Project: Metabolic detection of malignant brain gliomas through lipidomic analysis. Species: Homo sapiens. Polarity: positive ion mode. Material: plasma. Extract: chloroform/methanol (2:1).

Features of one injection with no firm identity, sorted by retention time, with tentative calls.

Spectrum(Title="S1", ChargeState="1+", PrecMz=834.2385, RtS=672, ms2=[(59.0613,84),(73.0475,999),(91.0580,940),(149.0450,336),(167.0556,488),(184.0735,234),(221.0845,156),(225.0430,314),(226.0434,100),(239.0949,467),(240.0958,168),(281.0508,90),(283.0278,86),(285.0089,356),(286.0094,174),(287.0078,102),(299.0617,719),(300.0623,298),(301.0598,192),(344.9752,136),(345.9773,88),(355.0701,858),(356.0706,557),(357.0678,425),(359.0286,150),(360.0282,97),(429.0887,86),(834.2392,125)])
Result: Reads as siloxane background ion.

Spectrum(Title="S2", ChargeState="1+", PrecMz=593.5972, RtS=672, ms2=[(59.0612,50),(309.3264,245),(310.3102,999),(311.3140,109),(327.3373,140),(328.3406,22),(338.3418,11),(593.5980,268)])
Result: [M+H]+ of C38H76N2O2; probably CCCCCCCCCCCCCCCCCC(=O)NCCNC(=O)CCCCCCCCCCCCCCCCC or a near isomer. Class: Fatty Acyls.
Candidates for C38H76N2O2 [M+H]+, with the chance of each: 0.75 CCCCCCCCCCCCCCCCCC(=O)NCCNC(=O)CCCCCCCCCCCCCCCCC; 0.25 not listed
Annotated peaks: m/z 59.0612 C2H7N2+; m/z 309.3264 C20H41N2+; m/z 310.3102 C20H40NO+; m/z 327.3373 C20H43N2O+; m/z 593.5980 C38H77N2O2+ precursor

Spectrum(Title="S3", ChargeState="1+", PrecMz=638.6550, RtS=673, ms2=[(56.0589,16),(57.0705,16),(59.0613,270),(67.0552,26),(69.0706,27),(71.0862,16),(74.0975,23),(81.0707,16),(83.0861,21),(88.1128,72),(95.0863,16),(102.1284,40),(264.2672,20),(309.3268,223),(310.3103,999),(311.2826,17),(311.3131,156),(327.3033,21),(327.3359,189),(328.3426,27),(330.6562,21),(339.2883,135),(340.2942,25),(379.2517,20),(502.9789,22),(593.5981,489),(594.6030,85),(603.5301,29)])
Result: Neutral losses: C2H7N to 593.5981. Low-mass fragments fit 88.1128 C5H14N+, 59.0613 C2H7N2+. No formula scored well. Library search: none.

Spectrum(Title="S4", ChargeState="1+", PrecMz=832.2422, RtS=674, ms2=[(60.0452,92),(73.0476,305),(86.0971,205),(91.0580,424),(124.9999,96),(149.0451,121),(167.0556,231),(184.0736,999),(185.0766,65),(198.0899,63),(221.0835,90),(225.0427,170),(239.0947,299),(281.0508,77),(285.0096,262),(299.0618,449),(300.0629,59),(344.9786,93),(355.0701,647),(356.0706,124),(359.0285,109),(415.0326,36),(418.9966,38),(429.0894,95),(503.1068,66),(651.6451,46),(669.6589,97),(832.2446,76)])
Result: Reads as siloxane background ion.

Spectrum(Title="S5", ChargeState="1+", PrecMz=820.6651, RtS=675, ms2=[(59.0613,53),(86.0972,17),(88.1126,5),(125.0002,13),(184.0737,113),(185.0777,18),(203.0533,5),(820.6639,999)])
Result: Low-mass fragments fit 86.0972 C5H12N+, 59.0613 C2H7N2+. No formula scored well. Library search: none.

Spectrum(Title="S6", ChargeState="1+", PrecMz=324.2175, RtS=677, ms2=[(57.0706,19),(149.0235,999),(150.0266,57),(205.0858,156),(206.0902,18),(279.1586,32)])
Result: Tentatively 2-O-(3-methylbutyl) 1-O-pentyl benzene-1,2-dicarboxylate, CCCCCOC(=O)c1ccccc1C(=O)OCCC(C)C or a related isomer (C18H26O4, [M+NH4]+). Class: Benzene and substituted derivatives.
Annotated peaks: m/z 149.0235 C8H5O3+

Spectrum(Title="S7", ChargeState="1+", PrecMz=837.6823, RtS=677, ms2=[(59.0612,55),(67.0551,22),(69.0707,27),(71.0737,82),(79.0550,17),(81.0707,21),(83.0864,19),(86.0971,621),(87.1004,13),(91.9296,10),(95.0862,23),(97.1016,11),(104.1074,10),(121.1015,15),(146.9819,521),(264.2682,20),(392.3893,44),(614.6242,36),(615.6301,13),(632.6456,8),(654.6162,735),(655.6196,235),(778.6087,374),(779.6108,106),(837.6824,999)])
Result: Likely the lipid SM 42:1;O2 (C47H95N2O6P, [M+Na]+).
Annotated peaks: m/z 59.0612 C2H7N2+; m/z 86.0971 C5H12N+; m/z 778.6087 C44H86NNaO6P+ (C3H9N lost); m/z 837.6824 C47H95N2NaO6P+ precursor

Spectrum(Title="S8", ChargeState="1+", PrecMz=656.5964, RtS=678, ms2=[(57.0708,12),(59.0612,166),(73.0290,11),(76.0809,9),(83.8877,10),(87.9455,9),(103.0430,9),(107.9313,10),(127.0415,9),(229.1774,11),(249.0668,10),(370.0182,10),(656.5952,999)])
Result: Ion formula probably C41H79NNaO3+. Another ion of the same compound would help confirm this.

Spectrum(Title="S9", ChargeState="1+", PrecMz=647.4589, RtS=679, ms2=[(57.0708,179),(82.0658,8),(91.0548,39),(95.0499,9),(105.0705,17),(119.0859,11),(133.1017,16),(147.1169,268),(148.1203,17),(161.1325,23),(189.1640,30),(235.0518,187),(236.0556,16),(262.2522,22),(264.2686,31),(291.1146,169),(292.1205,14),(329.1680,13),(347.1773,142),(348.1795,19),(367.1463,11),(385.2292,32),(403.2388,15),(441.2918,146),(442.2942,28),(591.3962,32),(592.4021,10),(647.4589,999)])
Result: Tentatively Irgafos 168, CC(C)(C)c1ccc(OP(Oc2ccc(C(C)(C)C)cc2C(C)(C)C)Oc2ccc(C(C)(C)C)cc2C(C)(C)C)c(C(C)(C)C)c1 (C42H63O3P, [M+H]+). Class: Benzene and substituted derivatives.
Candidates for C42H63O3P [M+H]+, with the chance of each: 0.50 Irgafos 168, CC(C)(C)c1ccc(OP(Oc2ccc(C(C)(C)C)cc2C(C)(C)C)Oc2ccc(C(C)(C)C)cc2C(C)(C)C)c(C(C)(C)C)c1; 0.07 tris(3,5-ditert-butylphenyl) phosphite, CC(C)(C)c1cc(OP(Oc2cc(C(C)(C)C)cc(C(C)(C)C)c2)Oc2cc(C(C)(C)C)cc(C(C)(C)C)c2)cc(C(C)(C)C)c1; 0.43 not listed
Annotated peaks: m/z 57.0708 C4H9+; m/z 91.0548 C7H7+; m/z 105.0705 C8H9+; m/z 119.0859 C9H11+; m/z 133.1017 C10H13+; m/z 147.1169 C11H15+; m/z 161.1325 C12H17+; m/z 189.1640 C14H21+; m/z 235.0518 C12H12O3P+; m/z 291.1146 C16H20O3P+; m/z 347.1773 C20H28O3P+; m/z 367.1463 C22H24O3P+; m/z 403.2388 C24H36O3P+; m/z 591.3962 C38H56O3P+ (C4H8 lost); m/z 647.4589 C42H64O3P+ precursor

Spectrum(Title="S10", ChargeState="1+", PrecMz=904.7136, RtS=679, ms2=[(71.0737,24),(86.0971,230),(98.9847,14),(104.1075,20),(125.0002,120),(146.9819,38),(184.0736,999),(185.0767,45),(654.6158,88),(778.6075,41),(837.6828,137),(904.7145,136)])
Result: C54H99NO7P+; most likely C54H98NO7P as [M+H]+. No structure assigned.
Annotated peaks: m/z 86.0971 C5H12N+; m/z 125.0002 C2H6O4P+; m/z 184.0736 C5H15NO4P+; m/z 837.6828 C50H94O7P+ (C4H5N lost); m/z 904.7145 C54H99NO7P+ precursor

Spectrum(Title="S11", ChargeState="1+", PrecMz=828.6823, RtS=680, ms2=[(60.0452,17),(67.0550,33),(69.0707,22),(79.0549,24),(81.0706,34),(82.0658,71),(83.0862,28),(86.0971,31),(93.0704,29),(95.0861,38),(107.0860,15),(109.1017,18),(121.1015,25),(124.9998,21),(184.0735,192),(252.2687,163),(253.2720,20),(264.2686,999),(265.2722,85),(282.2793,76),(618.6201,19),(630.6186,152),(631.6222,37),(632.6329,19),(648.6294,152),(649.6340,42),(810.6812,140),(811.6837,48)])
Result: C48H95NO7P+; most likely C48H94NO7P as [M+H]+. No structure assigned. A better scan would help confirm this.
Annotated peaks: m/z 82.0658 C5H8N+; m/z 184.0735 C5H15NO4P+; m/z 252.2687 C17H34N+; m/z 264.2686 C18H34N+; m/z 282.2793 C18H36NO+; m/z 630.6186 C42H80NO2+; m/z 648.6294 C42H82NO3+; m/z 810.6812 C48H93NO6P+ (H2O lost)

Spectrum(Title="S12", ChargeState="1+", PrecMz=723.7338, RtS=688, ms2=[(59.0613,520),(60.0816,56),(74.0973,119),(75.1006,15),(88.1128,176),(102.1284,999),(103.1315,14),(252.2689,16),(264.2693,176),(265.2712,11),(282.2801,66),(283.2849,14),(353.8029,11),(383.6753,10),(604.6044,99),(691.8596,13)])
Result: Candidate ion formulas, none certain: C46H95N2O3+ (score 0.62, explains 76%). The first would be C46H94N2O3 as [M+H]+. Assuming C46H95N2O3+: fragment formulas: 282.2801 C18H36NO+, 264.2693 C18H34N+, 102.1284 C6H16N+, 88.1128 C5H14N+, 74.0973 C4H12N+, 60.0816 C3H10N+, 59.0613 C2H7N2+. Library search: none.

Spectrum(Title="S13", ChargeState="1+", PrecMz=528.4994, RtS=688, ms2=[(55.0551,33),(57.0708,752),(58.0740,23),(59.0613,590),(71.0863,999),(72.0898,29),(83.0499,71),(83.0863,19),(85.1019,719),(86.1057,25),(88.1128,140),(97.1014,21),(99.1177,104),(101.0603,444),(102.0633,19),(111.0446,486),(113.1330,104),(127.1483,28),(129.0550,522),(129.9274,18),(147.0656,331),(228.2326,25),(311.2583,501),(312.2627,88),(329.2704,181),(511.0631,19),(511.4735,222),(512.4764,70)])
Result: C32H66NO4+; most likely C32H62O4 as [M+NH4]+. No structure assigned. Class: Fatty Acyls.
Candidates for C32H62O4 [M+NH4]+, with the chance of each: 0.16 bis(11-methyldodecyl) hexanedioate, CC(C)CCCCCCCCCCOC(=O)CCCCC(=O)OCCCCCCCCCCC(C)C; 0.12 ditridecyl hexanedioate, CCCCCCCCCCCCCOC(=O)CCCCC(=O)OCCCCCCCCCCCCC; 0.72 not listed
Annotated peaks: m/z 57.0708 C4H9+; m/z 71.0863 C5H11+; m/z 83.0499 C5H7O+; m/z 85.1019 C6H13+; m/z 99.1177 C7H15+; m/z 101.0603 C5H9O2+; m/z 111.0446 C6H7O2+; m/z 113.1330 C8H17+; m/z 129.0550 C6H9O3+; m/z 147.0656 C6H11O4+; m/z 329.2704 C19H37O4+; m/z 511.4735 C32H63O4+ (NH3 lost)

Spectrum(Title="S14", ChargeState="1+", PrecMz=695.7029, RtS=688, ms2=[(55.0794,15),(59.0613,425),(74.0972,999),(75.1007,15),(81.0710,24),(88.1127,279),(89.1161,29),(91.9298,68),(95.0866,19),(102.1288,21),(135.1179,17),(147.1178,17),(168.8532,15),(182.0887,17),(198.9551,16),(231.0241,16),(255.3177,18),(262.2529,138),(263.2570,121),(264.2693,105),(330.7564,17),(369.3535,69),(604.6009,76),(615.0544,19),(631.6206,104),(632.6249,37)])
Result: A weak lead: Cer 44:1;O2, C44H87NO3, [M+NH4]+.
Annotated peaks: m/z 59.0613 C2H7N2+; m/z 74.0972 C4H12N+; m/z 88.1127 C5H14N+; m/z 262.2529 C18H32N+; m/z 264.2693 C18H34N+; m/z 369.3535 C27H45+

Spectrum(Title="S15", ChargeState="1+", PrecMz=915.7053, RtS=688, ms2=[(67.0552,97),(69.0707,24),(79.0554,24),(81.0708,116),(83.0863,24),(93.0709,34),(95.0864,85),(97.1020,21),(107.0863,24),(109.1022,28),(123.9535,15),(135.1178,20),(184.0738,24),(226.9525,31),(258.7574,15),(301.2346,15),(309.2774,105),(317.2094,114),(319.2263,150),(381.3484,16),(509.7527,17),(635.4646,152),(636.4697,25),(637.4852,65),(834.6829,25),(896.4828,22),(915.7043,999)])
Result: Ion formula probably C57H96NaO7+.
Annotated peaks: m/z 67.0552 C5H7+; m/z 69.0707 C5H9+; m/z 79.0554 C6H7+; m/z 81.0708 C6H9+; m/z 83.0863 C6H11+; m/z 93.0709 C7H9+; m/z 95.0864 C7H11+; m/z 97.1020 C7H13+; m/z 107.0863 C8H11+; m/z 109.1022 C8H13+; m/z 135.1178 C10H15+; m/z 184.0738 C9H12O4+•; m/z 309.2774 C18H38NaO2+; m/z 317.2094 C18H30NaO3+; m/z 635.4646 C39H64NaO5+; m/z 834.6829 C54H90O6+•; m/z 915.7043 C57H96NaO7+ precursor
